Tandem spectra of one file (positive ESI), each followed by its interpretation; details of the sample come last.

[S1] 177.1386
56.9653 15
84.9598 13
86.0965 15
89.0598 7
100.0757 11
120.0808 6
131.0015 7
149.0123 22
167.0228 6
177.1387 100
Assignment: Ion formula probably C11H17N2+. Observed at 0.9 min.

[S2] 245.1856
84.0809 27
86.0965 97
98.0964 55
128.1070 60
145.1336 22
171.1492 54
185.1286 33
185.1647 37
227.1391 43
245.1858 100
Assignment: C12H25N2O3+; most likely C12H24N2O3 as [M+H]+. No structure assigned. (p = 0.85). Observed at 0.7 min.
Annotated peaks: m/z 84.0809 C5H10N+; m/z 86.0965 C5H12N+; m/z 98.0964 C6H12N+; m/z 128.1070 C7H14NO+; m/z 145.1336 C7H17N2O+; m/z 171.1492 C9H19N2O+; m/z 185.1286 C9H17N2O2+; m/z 185.1647 C10H21N2O+; m/z 245.1858 precursor

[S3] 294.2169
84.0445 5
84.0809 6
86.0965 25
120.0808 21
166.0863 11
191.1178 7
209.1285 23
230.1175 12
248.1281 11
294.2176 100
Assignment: Ion formula probably C16H28N3O2+. (p = 0.58). Observed at 1.0 min.
Annotated peaks: m/z 84.0445 C4H6NO+; m/z 84.0809 C5H10N+; m/z 86.0965 C5H12N+; m/z 120.0808 C8H10N+; m/z 166.0863 C9H12NO2+; m/z 191.1178 C11H15N2O+; m/z 209.1285 C11H17N2O2+; m/z 294.2176 precursor

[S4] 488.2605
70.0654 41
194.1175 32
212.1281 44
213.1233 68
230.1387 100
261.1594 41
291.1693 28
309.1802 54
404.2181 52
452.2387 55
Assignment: C22H38N3O9+; most likely C22H37N3O9 as [M+H]+. No structure assigned. (p = 0.84). Observed at 1.0 min.
Annotated peaks: m/z 70.0654 C4H8N+; m/z 194.1175 C11H16NO2+; m/z 212.1281 C11H18NO3+; m/z 213.1233 C10H17N2O3+; m/z 230.1387 C11H20NO4+; m/z 261.1594 C15H21N2O2+; m/z 291.1693 C16H23N2O3+; m/z 309.1802 C16H25N2O4+; m/z 404.2181 C21H30N3O5+; m/z 452.2387 C22H34N3O7+
Chance of each structure for C22H37N3O9 [M+H]+: CC(C)CC(NCC(=O)C(O)C(O)C(O)CO)C(=O)N1CCCC1C(=O)N1CCCC1C(=O)O (in silico) (9%); CCC(C)C(NCC(=O)C(O)C(O)C(O)CO)C(=O)N1CCCC1C(=O)N1CCCC1C(=O)O (in silico) (5%); none of these (86%)

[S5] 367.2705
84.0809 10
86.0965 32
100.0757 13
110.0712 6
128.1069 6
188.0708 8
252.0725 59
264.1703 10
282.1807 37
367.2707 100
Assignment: Ion formula probably C19H35N4O3+. This spectrum alone may not be enough to confirm it. (p = 0.70). Observed at 0.7 min.
Annotated peaks: m/z 84.0809 C5H10N+; m/z 86.0965 C5H12N+; m/z 100.0757 C5H10NO+; m/z 110.0712 C5H8N3+; m/z 128.1069 C7H14NO+; m/z 188.0708 C11H10NO2+; m/z 264.1703 C14H22N3O2+; m/z 282.1807 C14H24N3O3+; m/z 367.2707 precursor
Chance of each structure for C19H34N4O3 [M+H]+: NCCCNCCCCNCCCNC(=O)CCc1ccc(O)c(O)c1 (45%); none of these (55%)

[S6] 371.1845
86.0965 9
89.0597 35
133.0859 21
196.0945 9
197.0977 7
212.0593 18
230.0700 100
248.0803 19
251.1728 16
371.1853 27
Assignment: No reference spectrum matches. No formula scored well. Low-mass fragments fit 89.0597 C4H9O2+, 86.0965 C5H12N+. Observed at 0.9 min.

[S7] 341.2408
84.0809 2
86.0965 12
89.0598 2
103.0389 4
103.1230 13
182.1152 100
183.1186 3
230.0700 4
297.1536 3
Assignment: Ion formula probably C16H34N2NaO4+. (p = 0.60). Observed at 0.9 min.
Annotated peaks: m/z 86.0965 C5H12N+; m/z 103.1230 C5H15N2+; m/z 182.1152 C8H17NNaO2+

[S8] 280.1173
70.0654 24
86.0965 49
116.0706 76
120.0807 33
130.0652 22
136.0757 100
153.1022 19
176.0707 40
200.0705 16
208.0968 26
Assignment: Ion formula probably C14H18NO5+. (p = 0.77). Observed at 0.7 min.
Annotated peaks: m/z 70.0654 C4H8N+; m/z 86.0965 C5H12N+; m/z 116.0706 C5H10NO2+; m/z 120.0807 C8H10N+; m/z 130.0652 C9H8N+; m/z 136.0757 C8H10NO+; m/z 176.0707 C10H10NO2+; m/z 200.0705 C12H10NO2+; m/z 208.0968 C11H14NO3+

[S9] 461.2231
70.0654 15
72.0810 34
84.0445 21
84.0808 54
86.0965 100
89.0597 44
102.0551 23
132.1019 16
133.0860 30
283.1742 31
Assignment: C19H33N4O9+; most likely C19H32N4O9 as [M+H]+. No structure assigned. A better scan would help confirm this. (p = 0.90). Observed at 1.0 min.
Annotated peaks: m/z 70.0654 C4H8N+; m/z 72.0810 C4H10N+; m/z 84.0445 C4H6NO+; m/z 84.0808 C5H10N+; m/z 86.0965 C5H12N+; m/z 89.0597 C4H9O2+; m/z 102.0551 C4H8NO2+; m/z 132.1019 C6H14NO2+; m/z 283.1742 C12H27O7+

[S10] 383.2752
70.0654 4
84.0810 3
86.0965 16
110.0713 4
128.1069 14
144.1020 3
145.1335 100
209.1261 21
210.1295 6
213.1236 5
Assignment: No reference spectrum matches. Candidate ion formulas, none certain: C17H39N2O7+ 0.09. Low-mass fragments fit 145.1335 C7H17N2O+, 86.0965 C5H12N+. Observed at 0.7 min.

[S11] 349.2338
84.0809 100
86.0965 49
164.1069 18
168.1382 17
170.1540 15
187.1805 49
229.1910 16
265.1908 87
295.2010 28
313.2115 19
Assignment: C16H33N2O6+; most likely C16H32N2O6 as [M+H]+. No structure assigned. (p = 0.81). Observed at 0.7 min.
Annotated peaks: m/z 84.0809 C5H10N+; m/z 86.0965 C5H12N+; m/z 164.1069 C10H14NO+; m/z 168.1382 C10H18NO+; m/z 170.1540 C10H20NO+; m/z 187.1805 C10H23N2O+; m/z 229.1910 C12H25N2O2+; m/z 265.1908 C15H25N2O2+; m/z 295.2010 C16H27N2O3+; m/z 313.2115 C16H29N2O4+

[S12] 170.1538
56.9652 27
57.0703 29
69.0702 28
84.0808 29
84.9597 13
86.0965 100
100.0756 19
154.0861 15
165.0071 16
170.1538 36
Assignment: C10H20NO+; most likely C10H19NO as [M+H]+. No structure assigned. (p = 0.87). Observed at 0.7 min.
Annotated peaks: m/z 57.0703 C4H9+; m/z 69.0702 C5H9+; m/z 84.0808 C5H10N+; m/z 86.0965 C5H12N+; m/z 100.0756 C5H10NO+; m/z 170.1538 precursor

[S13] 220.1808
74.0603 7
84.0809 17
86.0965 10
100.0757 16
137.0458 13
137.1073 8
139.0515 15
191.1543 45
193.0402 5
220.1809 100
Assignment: C13H22N3+; most likely C13H21N3 as [M+H]+. No structure assigned. (p = 0.71). Observed at 0.8 min.
Annotated peaks: m/z 84.0809 C5H10N+; m/z 86.0965 C5H12N+; m/z 137.1073 C8H13N2+; m/z 191.1543 C12H19N2+; m/z 220.1809 precursor

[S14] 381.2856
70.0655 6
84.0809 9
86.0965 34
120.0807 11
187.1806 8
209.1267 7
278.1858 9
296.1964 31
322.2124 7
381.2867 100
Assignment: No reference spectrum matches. Candidate ion formulas, none certain: C20H37N4O3+ 0.23. Precursor loses C3H9N to 322.2124. Low-mass fragments fit 120.0807 C8H10N+, 86.0965 C5H12N+, 84.0809 C5H10N+, 70.0655 C4H8N+. Observed at 0.9 min.

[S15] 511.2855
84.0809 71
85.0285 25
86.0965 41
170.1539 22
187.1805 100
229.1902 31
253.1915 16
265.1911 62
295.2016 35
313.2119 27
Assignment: Ion formula probably C23H39N6O7+. This spectrum alone may not be enough to confirm it. (p = 0.54). Observed at 1.0 min.
Annotated peaks: m/z 84.0809 C5H10N+; m/z 85.0285 C4H5O2+; m/z 86.0965 C5H12N+; m/z 170.1539 C10H20NO+; m/z 187.1805 C10H23N2O+; m/z 229.1902 C12H25N2O2+; m/z 253.1915 C14H25N2O2+; m/z 265.1911 C15H25N2O2+; m/z 295.2016 C16H27N2O3+; m/z 313.2119 C16H29N2O4+

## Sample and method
Organism or sample type: Homo sapiens
Instrument: Q Exactive
Study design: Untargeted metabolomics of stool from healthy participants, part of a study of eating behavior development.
Method: C18 RP-UHPLC, Q Exactive, positive mode
Clinical group: healthy
Extract: ethanol-water (9:1)
Material: stool
Dataset: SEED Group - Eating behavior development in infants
Keywords: Metabolomics
